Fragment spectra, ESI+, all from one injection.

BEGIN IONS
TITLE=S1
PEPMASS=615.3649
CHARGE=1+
59.050 56 C3H7O+
140.068 138
162.055 583 C9H8NO2+
163.059 54
190.050 340 C10H8NO3+
208.061 999 C10H10NO4+
209.064 81
355.264 242 C24H35O2+
356.267 62
END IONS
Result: Ion formula probably C34H51N2O8+. Class: Steroids and steroid derivatives. tR 293 s.

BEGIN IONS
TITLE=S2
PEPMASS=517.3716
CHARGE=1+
67.055 55 C5H7+
69.070 64 C5H9+
81.070 120 C6H9+
83.086 61 C6H11+
93.070 70 C7H9+
95.086 107 C7H11+
97.101 66 C7H13+
105.070 55 C8H9+
107.085 51 C8H11+
109.101 84 C8H13+
119.085 57 C9H11+
121.101 69 C9H13+
125.096 46 C8H13O+
133.101 67 C10H13+
135.117 84 C10H15+
147.117 301 C11H15+
165.128 154 C11H17O+
175.112 91 C12H15O+
193.122 68 C12H17O2+
211.133 102 C12H19O3+
229.144 999 C12H21O4+
230.147 130
235.205 55 C16H27O+
253.216 49 C16H29O2+
277.215 61 C18H29O2+
449.258 51
END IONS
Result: C28H53O8+; most likely C28H52O8 as [M+H]+. No structure assigned. tR 295 s.

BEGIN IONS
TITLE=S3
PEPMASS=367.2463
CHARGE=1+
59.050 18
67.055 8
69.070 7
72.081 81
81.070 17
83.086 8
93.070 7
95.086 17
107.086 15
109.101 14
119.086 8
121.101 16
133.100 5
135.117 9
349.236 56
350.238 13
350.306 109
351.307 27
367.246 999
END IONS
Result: Composition C19H36NaO5+; not identified further. tR 293 s.

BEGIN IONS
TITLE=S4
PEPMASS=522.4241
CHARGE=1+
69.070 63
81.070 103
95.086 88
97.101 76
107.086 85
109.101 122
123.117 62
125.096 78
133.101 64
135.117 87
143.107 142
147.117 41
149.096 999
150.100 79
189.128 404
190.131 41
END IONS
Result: Small ions: 135.117 C10H15+, 133.101 C10H13+, 123.117 C9H15+, 109.101 C8H13+, 107.086 C8H11+, 97.101 C7H13+, 95.086 C7H11+, 81.070 C6H9+, 69.070 C5H9+. No confident formula. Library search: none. tR 292 s.

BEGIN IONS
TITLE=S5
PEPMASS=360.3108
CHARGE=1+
67.055 382 C5H7+
69.070 193 C5H9+
81.070 911 C6H9+
83.086 242 C6H11+
93.070 152 C7H9+
95.086 888 C7H11+
96.089 173
97.101 171 C7H13+
105.033 196 C7H5O+
107.086 216 C8H11+
108.089 200
109.101 651 C8H13+
110.105 207
119.085 252 C9H11+
121.101 444 C9H13+
122.105 215
123.117 384 C9H15+
133.101 270 C10H13+
134.105 160
135.117 335 C10H15+
136.120 233
147.117 262 C11H15+
148.121 242
149.133 98 C11H17+
150.136 252
161.134 297 C12H17+
162.136 203
163.076 407
216.183 213
217.186 100
261.220 206 C18H29O+ (loss of C2H13NO3)
262.188 160
263.192 194
279.231 999 C18H31O2+ (loss of C2H11NO2)
280.234 96
297.242 421 C18H33O3+ (loss of C2H9NO)
END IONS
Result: C20H42NO4+; most likely C20H38O4 as [M+NH4]+. No structure assigned. This scan alone may not settle the call. tR 281 s.

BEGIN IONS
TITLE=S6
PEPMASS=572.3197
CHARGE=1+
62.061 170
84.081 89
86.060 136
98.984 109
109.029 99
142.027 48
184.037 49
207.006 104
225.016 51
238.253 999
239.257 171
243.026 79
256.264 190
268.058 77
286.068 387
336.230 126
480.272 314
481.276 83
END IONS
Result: Tentative formulas, best first: C25H51NO11P+, score 0.69; C30H47NNaO8+, score 0.13. The first would be C25H50NO11P as [M+H]+. Under C25H51NO11P+: assigned ions: 480.272 C22H43NO8P+, 336.230 C16H35NO4P+, 286.068 C8H17NO8P+, 268.058 C8H15NO7P+, 256.264 C16H34NO+, 243.026 C6H12O8P+, 238.253 C16H32N+, 225.016 C6H10O7P+, 207.006 C6H8O6P+, 184.037 C4H11NO5P+, 142.027 C2H9NO4P+, 109.029 C6H5O2+, 98.984 H4O4P+, 86.060 C4H8NO+, 84.081 C5H10N+, 62.061 C2H8NO+. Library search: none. tR 295 s.

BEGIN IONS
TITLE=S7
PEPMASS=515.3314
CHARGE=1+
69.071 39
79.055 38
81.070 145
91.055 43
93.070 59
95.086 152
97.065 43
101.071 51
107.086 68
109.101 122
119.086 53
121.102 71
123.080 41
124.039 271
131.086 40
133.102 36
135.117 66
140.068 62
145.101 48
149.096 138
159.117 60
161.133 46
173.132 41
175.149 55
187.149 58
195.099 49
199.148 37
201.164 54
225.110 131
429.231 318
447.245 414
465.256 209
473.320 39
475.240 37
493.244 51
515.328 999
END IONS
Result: Small ions: 173.132 C13H17+, 161.133 C12H17+, 159.117 C12H15+, 145.101 C11H13+, 135.117 C10H15+, 133.102 C10H13+, 131.086 C10H11+, 121.102 C9H13+, 119.086 C9H11+, 109.101 C8H13+, 107.086 C8H11+, 101.071 C4H9N2O+, 95.086 C7H11+, 93.070 C7H9+, 91.055 C7H7+, 81.070 C6H9+, 79.055 C6H7+, 69.071 C5H9+. No confident formula. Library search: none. tR 291 s.

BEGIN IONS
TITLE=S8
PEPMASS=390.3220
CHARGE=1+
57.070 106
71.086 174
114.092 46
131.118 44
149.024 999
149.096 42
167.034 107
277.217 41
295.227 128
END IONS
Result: Composition C21H44NO5+; not identified further. This scan alone may not settle the call. tR 296 s.

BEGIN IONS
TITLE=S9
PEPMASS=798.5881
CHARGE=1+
145.101 119 C11H13+
309.257 499 C23H33+
310.261 117
319.242 45 C24H31+
337.253 139 C24H33O+
355.264 457 C24H35O2+
356.267 101
373.274 743 C24H37O3+
374.277 164
391.285 999 C24H39O4+
392.288 206
END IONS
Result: Likely 12-Ketolithocholic acid, CC(CCC(=O)O)C1CCC2C3CCC4CC(O)CCC4(C)C3CC(=O)C12C or a close isomer (C24H38O4, [2M+NH4]+). Class: Steroids and steroid derivatives. Another ion of the same compound would help confirm this. tR 286 s.

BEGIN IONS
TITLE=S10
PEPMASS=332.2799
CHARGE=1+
57.070 67 C4H9+
67.055 234 C5H7+
69.070 82 C5H9+
71.086 171 C5H11+
81.070 399 C6H9+
83.086 82 C6H11+
85.101 193 C6H13+
91.054 95 C7H7+
93.070 85 C7H9+
95.086 402 C7H11+
97.101 52 C7H13+
99.081 188 C6H11O+
107.086 103 C8H11+
109.101 191 C8H13+
113.096 214 C7H13O+
119.086 51 C9H11+
121.101 103 C9H13+
123.117 123 C9H15+
133.101 115 C10H13+
135.117 133 C10H15+
137.132 83 C10H17+
147.117 119 C11H15+
149.060 420
149.133 97 C11H17+
150.063 56
153.127 49 C10H17O+
161.133 64 C12H17+
163.148 84 C12H19+
165.128 65 C11H17O+
173.133 47 C13H17+
181.159 49 C12H21O+
243.211 80 C18H27+ (loss of H11NO4)
261.221 114 C18H29O+ (loss of H9NO3)
279.232 999 C18H31O2+ (loss of 2 H2O + NH3)
280.235 182
297.242 77 C18H33O3+ (loss of H2O + NH3)
END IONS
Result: C18H38NO4+; most likely C18H34O4 as [M+NH4]+. No structure assigned. tR 292 s.

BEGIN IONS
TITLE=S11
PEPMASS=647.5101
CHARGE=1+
67.055 149 C5H7+
69.070 72 C5H9+
81.070 278 C6H9+
83.086 55 C6H11+
93.070 59 C7H9+
95.086 299 C7H11+
97.101 53 C7H13+
107.086 60 C8H11+
109.101 232 C8H13+
119.086 48 C9H11+
121.101 113 C9H13+
123.117 148 C9H15+
133.101 63 C10H13+
135.117 103 C10H15+
137.133 68 C10H17+
147.117 73 C11H15+
149.133 41 C11H17+
161.133 70 C12H17+
173.133 47 C13H17+
179.143 42 C12H19O+
243.211 83 C18H27+
261.221 246 C18H29O+
262.225 45
279.232 999 C18H31O2+
280.235 162
297.242 497 C18H33O3+
298.245 104
315.254 58 C18H35O4+
END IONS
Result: Ion formula probably C36H71O9+. Another ion of the same compound would help confirm this. tR 297 s.

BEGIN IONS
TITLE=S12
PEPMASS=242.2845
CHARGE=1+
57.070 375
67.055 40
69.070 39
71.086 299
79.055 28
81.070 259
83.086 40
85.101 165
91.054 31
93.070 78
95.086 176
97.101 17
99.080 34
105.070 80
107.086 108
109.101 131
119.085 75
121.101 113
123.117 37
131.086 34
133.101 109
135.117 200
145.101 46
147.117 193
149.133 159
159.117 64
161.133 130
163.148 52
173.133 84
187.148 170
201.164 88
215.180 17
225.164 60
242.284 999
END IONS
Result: Ion formula probably C16H36N+. This scan alone may not settle the call. tR 297 s.

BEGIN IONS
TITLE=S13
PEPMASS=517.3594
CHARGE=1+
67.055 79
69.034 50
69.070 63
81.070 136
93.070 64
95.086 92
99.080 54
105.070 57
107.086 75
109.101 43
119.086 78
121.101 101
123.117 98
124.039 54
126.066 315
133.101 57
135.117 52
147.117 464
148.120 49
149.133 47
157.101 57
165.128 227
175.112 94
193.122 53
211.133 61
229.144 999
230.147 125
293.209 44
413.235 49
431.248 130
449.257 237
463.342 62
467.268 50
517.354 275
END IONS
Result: Small ions: 157.101 C12H13+, 147.117 C11H15+, 135.117 C10H15+, 133.101 C10H13+, 123.117 C9H15+, 121.101 C9H13+, 119.086 C9H11+, 107.086 C8H11+, 105.070 C8H9+, 95.086 C7H11+, 93.070 C7H9+, 81.070 C6H9+, 69.070 C5H9+, 69.034 C4H5O+, 67.055 C5H7+. No confident formula. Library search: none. tR 297 s.

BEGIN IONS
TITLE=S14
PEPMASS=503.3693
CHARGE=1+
67.055 262 C5H7+
69.070 200 C5H9+
81.070 452 C6H9+
83.086 185 C6H11+
93.070 202 C7H9+
95.086 440 C7H11+
97.065 135 C6H9O+
97.101 304 C7H13+
105.070 81 C8H9+
107.086 398 C8H11+
109.101 351 C8H13+
119.086 201 C9H11+
121.101 269 C9H13+
123.117 281 C9H15+
125.096 356 C8H13O+
133.101 492 C10H13+
135.117 323 C10H15+
145.101 116 C11H13+
147.117 147 C11H15+
149.096 79 C10H13O+
149.133 177 C11H17+
151.112 281 C10H15O+
153.091 159 C9H13O2+
159.117 163 C12H15+
161.132 83 C12H17+
179.107 79 C11H15O2+
189.113 340 C9H17O4+
215.128 159 C11H19O4+
217.143 76 C11H21O4+
261.220 77 C18H29O+
279.232 612 C18H31O2+
297.242 295 C18H33O3+
413.308 80 C27H41O3+ (loss of C4H10O2)
431.316 347 C27H43O4+ (loss of C4H8O)
449.326 204 C27H45O5+ (loss of C4H6)
503.373 999 C31H51O5+ (precursor)
END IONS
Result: Composition C31H51O5+; not identified further. This scan alone may not settle the call. tR 296 s.

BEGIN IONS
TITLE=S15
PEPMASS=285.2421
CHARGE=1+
55.055 480 C4H7+
57.070 257 C4H9+
67.055 422 C5H7+
69.070 965 C5H9+
71.086 164 C5H11+
81.070 999 C6H9+
83.049 125 C5H7O+
83.086 907 C6H11+
91.054 150 C7H7+
93.070 353 C7H9+
95.086 939 C7H11+
97.065 200 C6H9O+
97.101 808 C7H13+
99.081 200 C6H11O+
105.070 203 C8H9+
107.086 350 C8H11+
109.101 562 C8H13+
111.117 358 C8H15+
119.086 266 C9H11+
121.101 700 C9H13+
123.117 276 C9H15+
125.096 123 C8H13O+
133.101 343 C10H13+
135.117 674 C10H15+
137.133 160 C10H17+
139.112 177 C9H15O+
147.117 310 C11H15+
149.132 166 C11H17+
151.112 194 C10H15O+
153.127 169 C10H17O+
161.133 353
165.127 150
217.196 622 C16H25+ (loss of CH8O3)
218.198 157
235.206 441 C16H27O+ (loss of CH6O2)
253.216 129 C16H29O2+ (loss of CH4O)
END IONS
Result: Composition C17H33O3+; not identified further. Class: Fatty Acyls. tR 282 s.

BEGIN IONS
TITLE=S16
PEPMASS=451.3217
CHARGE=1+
67.055 118 C5H7+
69.070 168 C5H9+
81.070 299 C6H9+
93.070 159 C7H9+
95.086 518 C7H11+
105.070 184 C8H9+
107.086 225 C8H11+
109.101 503 C8H13+
119.086 297 C9H11+
121.101 280 C9H13+
123.117 116 C9H15+
133.102 243 C10H13+
135.117 252 C10H15+
140.068 999
145.101 267 C11H13+
147.117 196 C11H15+
149.096 109 C10H13O+
149.132 127 C11H17+
157.102 115 C12H13+
159.117 334 C12H15+
161.133 271 C12H17+
163.149 136 C12H19+
171.117 174 C13H15+
173.133 275 C13H17+
175.149 109 C13H19+
185.133 152 C14H17+
187.147 220 C14H19+
189.164 447 C14H21+
199.148 134 C15H19+
201.164 346 C15H21+
203.179 167 C15H23+
215.180 292 C16H23+
371.260 116 C24H35O3+ (loss of C6H8)
415.320 133
433.309 121 C30H41O2+ (loss of H2O)
451.320 386 C30H43O3+ (precursor)
END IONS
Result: Composition C30H43O3+; not identified further. tR 294 s.

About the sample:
Organism: Mus musculus
MS platform: Q Exactive
Preparation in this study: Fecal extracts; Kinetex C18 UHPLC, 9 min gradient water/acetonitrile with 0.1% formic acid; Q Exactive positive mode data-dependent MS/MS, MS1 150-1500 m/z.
Strain: C57BL/6N
Method: C18 UHPLC, Q Exactive, positive mode
Material: feces
Title: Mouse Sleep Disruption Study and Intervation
